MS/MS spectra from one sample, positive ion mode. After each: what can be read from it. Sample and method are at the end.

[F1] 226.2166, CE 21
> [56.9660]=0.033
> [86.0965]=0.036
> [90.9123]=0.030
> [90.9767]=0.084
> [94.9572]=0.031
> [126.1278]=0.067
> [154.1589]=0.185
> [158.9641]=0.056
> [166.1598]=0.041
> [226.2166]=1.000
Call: The ion is C14H28NO+. A better scan would help confirm this. Observed at 27.7 min.
Peaks:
- 86.0965 C5H12N+ (loss of C9H16O)
- 126.1278 C8H16N+ (loss of C6H12O)
- 154.1589 C10H20N+ (loss of C4H8O)
- 166.1598 C11H20N+ (loss of C3H8O)
- 226.2166 C14H28NO+ precursor

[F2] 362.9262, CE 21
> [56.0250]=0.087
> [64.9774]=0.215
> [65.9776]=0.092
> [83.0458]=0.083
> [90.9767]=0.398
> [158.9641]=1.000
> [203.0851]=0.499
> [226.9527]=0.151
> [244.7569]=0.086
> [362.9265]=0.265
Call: Probably not a sample metabolite as such: salt cluster ion, C5H5O10Na6+. Observed at 27.8 min.

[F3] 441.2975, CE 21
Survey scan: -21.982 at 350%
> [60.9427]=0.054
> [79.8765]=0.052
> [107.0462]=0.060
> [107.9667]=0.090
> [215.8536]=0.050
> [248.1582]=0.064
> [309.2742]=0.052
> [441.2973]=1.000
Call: The ion is C26H42NaO4+. This ion alone may not settle the call. Observed at 27.7 min.

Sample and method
Species: Homo sapiens; human cytomegalovirus
Instrument: Thermo Orbitrap Exploris 240
Preparation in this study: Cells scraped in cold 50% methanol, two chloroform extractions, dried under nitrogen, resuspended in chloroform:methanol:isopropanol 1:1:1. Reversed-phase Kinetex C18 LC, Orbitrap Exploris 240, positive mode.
Material: cultured primary fibroblast cells
Treatment: HCMV infection with phosphonoacetic acid
Dose: 100 ug/mL
Method: positive mode, reversed phase C18
Time: 72 hours post infection
Strain: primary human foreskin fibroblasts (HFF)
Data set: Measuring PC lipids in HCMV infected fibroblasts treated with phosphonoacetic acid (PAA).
